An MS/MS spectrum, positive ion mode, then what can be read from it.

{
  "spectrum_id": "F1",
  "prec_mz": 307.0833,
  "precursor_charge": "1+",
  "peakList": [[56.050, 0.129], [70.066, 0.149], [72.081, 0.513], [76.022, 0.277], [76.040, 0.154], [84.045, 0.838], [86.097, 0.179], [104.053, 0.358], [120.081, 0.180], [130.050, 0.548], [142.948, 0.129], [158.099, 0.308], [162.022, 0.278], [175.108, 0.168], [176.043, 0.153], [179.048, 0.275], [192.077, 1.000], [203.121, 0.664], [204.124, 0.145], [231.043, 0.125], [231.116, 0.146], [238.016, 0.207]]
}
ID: Low-mass fragments fit 120.081 C8H10N+, 86.097 C5H12N+, 84.045 C4H6NO+, 72.081 C4H10N+. Formula: undetermined. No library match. Retention 0.5 min.

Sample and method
Source: Homo sapiens
Instrument: Q Exactive
Study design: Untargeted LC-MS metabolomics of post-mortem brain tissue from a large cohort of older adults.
Material: brain tissue
Data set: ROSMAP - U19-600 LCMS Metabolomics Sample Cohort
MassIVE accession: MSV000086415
